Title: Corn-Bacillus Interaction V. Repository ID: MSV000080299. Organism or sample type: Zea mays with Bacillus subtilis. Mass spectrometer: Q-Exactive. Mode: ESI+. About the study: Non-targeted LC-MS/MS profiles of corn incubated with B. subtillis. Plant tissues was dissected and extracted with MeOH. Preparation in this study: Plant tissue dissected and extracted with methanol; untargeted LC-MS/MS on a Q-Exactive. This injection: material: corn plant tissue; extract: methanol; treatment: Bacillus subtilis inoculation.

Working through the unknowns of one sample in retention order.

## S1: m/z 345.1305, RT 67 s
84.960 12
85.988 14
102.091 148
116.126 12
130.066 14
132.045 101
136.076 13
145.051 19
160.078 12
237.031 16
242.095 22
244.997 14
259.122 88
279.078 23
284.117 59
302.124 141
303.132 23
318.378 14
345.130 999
Mass differences fit HNCO to 302.124.

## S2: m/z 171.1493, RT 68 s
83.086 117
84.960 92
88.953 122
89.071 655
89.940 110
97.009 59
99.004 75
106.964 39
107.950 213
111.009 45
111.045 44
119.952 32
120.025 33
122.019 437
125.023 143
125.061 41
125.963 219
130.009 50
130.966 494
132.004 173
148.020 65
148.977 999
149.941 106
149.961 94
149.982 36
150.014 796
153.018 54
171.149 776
Ion formula probably C9H19N2O+. This scan alone may not settle the call. Much of the strong signal is not assigned to this ion.

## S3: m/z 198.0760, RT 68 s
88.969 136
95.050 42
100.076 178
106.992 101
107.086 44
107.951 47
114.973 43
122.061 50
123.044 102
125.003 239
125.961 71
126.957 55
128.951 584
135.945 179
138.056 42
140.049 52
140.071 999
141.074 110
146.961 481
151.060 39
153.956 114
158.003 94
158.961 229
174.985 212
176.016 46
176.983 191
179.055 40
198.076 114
Ion formula probably C9H12NO4+. This scan alone may not settle the call. Much of the strong signal is not assigned to this ion.

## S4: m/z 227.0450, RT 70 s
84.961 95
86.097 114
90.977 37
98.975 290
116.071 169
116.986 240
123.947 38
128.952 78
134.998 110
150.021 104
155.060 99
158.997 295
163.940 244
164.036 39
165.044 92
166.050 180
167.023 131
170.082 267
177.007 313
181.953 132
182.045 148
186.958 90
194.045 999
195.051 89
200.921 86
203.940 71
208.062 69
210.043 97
Reads as calcium adduct ion (CaC6H11N4O3+). Estimated probability 0.56.

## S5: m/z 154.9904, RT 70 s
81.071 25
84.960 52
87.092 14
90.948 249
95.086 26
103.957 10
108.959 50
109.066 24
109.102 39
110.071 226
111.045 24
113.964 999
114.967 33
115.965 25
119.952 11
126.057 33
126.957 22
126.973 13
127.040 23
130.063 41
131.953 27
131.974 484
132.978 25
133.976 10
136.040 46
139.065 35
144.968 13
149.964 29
Reads as inorganic or metal-containing ion. Estimated probability 0.80.

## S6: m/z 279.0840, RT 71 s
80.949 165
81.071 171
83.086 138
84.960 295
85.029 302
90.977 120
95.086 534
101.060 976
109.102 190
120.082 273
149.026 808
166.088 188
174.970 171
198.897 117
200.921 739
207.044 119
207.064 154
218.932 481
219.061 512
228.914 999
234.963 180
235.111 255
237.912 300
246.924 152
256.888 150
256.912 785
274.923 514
Low-mass fragments fit 109.102 C8H13+, 101.060 C5H9O2+, 95.086 C7H11+, 85.029 C4H5O2+, 83.086 C6H11+, 81.071 C6H9+.

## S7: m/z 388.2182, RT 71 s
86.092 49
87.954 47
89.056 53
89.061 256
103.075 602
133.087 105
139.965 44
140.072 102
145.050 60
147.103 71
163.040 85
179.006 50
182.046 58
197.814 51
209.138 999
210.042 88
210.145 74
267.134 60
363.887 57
Likely formula C15H30O10 ([M+NH4]+, ion C15H34NO10+). Likely class: Organooxygen compounds. This scan alone may not settle the call. Estimated probability 0.91.
Candidates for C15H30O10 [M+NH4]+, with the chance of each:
- COCCOCCOCCOCCOC1OC(CO)C(O)C(O)C1O (in silico): 0.20
- not listed: 0.80
Fragment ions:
- 89.061 = C4H9O2+
- 103.075 = C5H11O2+
- 145.050 = C6H9O4+
- 209.138 = C9H21O5+ (loss of C6H13NO5)

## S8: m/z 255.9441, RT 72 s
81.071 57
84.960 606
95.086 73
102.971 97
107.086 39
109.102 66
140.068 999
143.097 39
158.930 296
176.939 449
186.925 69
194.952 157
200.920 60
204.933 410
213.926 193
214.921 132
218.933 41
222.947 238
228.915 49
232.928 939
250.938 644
Reads as inorganic or metal-containing ion. Estimated probability 0.80.

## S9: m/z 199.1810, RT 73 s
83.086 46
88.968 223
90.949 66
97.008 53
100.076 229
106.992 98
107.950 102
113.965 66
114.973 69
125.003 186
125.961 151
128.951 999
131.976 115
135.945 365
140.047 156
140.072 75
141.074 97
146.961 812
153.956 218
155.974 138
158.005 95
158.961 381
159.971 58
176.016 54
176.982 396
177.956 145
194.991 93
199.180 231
Ion formula probably C11H23N2O+. This spectrum alone may not be enough to confirm it. Much of the strong signal is not assigned to this ion.

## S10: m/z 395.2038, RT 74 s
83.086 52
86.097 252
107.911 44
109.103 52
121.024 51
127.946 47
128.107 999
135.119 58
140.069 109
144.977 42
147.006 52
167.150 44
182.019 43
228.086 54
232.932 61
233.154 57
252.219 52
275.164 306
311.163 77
Low-mass fragments fit 128.107 C7H14NO+, 83.086 C6H11+.

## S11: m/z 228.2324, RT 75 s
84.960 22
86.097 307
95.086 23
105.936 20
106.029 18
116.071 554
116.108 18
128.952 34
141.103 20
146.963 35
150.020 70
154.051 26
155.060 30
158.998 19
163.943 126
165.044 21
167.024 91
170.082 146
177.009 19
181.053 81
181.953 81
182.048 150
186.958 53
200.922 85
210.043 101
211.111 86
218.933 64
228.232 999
Ion formula probably C14H30NO+. This scan alone may not settle the call.

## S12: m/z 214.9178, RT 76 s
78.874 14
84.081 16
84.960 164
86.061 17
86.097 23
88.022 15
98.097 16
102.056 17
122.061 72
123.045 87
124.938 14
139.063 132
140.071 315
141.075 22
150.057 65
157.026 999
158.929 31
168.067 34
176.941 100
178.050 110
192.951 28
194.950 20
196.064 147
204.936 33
Reads as inorganic or metal-containing ion. This scan alone may not settle the call. Estimated probability 0.78.

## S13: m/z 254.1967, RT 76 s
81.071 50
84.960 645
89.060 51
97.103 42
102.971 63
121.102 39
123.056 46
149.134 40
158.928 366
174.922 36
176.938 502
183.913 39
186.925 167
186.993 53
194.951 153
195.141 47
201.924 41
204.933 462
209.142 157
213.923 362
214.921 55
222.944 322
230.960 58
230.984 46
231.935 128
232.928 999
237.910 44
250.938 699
Ion formula probably C11H28NO5+. This scan alone may not settle the call. Much of the strong signal is not assigned to this ion.

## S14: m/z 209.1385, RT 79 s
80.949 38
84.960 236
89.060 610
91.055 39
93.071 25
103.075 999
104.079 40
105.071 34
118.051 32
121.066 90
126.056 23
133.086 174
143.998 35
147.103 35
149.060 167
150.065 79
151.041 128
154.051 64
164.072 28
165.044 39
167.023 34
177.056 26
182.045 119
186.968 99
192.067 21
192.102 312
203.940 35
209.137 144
Tentatively COCCOCCOCCOCCO (C9H20O5, [M+H]+). Likely class: Organooxygen compounds. Estimated probability 0.67.
Candidates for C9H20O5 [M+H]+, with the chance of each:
- COCCOCCOCCOCCO: 0.67
- not listed: 0.33
Fragment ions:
- 89.060 = C4H9O2+ (loss of C5H12O3)
- 103.075 = C5H11O2+ (loss of C4H10O3)
- 133.086 = C6H13O3+ (loss of C3H8O2)
- 209.137 = C9H21O5+ precursor

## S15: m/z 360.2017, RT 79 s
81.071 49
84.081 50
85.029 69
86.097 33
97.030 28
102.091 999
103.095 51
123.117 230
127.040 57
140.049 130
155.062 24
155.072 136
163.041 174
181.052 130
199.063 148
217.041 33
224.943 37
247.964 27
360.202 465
Ion formula probably C17H30NO7+. This scan alone may not settle the call. Estimated probability 0.79.
Fragment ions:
- 81.071 = C6H9+
- 84.081 = C5H10N+
- 85.029 = C4H5O2+
- 102.091 = C5H12NO+
- 123.117 = C9H15+
- 127.040 = C6H7O3+
- 140.049 = C10H6N+
- 155.072 = C11H9N+•
- 181.052 = C12H7NO+•
- 360.202 = C17H30NO7+ precursor

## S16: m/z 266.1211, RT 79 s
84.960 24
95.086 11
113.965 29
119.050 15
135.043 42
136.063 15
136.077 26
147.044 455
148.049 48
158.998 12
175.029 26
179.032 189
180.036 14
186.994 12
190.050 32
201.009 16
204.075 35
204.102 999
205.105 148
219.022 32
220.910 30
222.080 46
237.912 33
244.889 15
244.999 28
Ranked ion formulas (unconfirmed): C14H20NO2S+ (47% of fragment height). Top candidate: [M+H]+ of C14H19NO2S. Assuming C14H20NO2S+: peaks explained: 204.102 C12H14NO2+, 147.044 C9H7O2+, 135.043 C8H7O2+.

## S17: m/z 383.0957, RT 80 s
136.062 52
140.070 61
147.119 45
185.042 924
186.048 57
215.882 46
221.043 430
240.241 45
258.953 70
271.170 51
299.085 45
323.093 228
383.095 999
Likely formula C15H20O10 ([M+Na]+, ion C15H20NaO10+). Estimated probability 0.81.
Candidates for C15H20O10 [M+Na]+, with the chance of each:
- Benzoic acid + 1O, 2MeO, O-Hex, COc1cc(C(=O)OC2OC(CO)C(O)C(O)C2O)cc(OC)c1O: 0.07
- Glucosyringic acid, COc1cc(C(=O)O)cc(OC)c1OC1OC(CO)C(O)C(O)C1O: 0.05
- not listed: 0.88
Fragment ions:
- 185.042 = C6H10NaO5+ (loss of C9H10O5)
- 221.043 = C9H10NaO5+ (loss of C6H10O5)
- 383.095 = C15H20NaO10+ precursor

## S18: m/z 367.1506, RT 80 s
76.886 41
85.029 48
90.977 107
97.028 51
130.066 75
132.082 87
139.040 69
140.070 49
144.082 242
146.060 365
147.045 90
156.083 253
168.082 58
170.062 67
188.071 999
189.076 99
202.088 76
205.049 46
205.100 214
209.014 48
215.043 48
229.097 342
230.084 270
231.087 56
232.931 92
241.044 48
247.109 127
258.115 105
Tentatively Tryptophan 2-C-mannoside, NC(Cc1c(C2OC(CO)C(O)C(O)C2O)[nH]c2ccccc12)C(=O)O (C17H22N2O7, [M+H]+). Estimated probability 0.51.
Candidates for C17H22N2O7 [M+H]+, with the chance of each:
- Tryptophan 2-C-mannoside, NC(Cc1c(C2OC(CO)C(O)C(O)C2O)[nH]c2ccccc12)C(=O)O: 0.51
- 1-beta-D-Glucopyranosyl-L-tryptophan, NC(Cc1cn(C2OC(CO)C(O)C(O)C2O)c2ccccc12)C(=O)O: 0.17
- not listed: 0.32
Fragment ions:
- 85.029 = C4H5O2+
- 97.028 = C5H5O2+
- 130.066 = C9H8N+
- 140.070 = C7H10NO2+
- 146.060 = C9H8NO+
- 147.045 = C9H7O2+
- 188.071 = C11H10NO2+ (loss of C6H13NO5)
- 205.049 = C11H9O4+ (loss of C6H14N2O3)
- 229.097 = C13H13N2O2+ (loss of C4H10O5)
- 230.084 = C16H10N2+•

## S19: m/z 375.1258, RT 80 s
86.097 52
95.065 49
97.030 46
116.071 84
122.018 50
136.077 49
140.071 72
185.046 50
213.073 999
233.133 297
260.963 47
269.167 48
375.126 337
Likely formula C14H24O10 ([M+Na]+, ion C14H24NaO10+). This scan alone may not settle the call. Estimated probability 0.90.
Fragment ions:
- 213.073 = C8H14NaO5+ (loss of C6H10O5)
- 375.126 = C14H24NaO10+ precursor
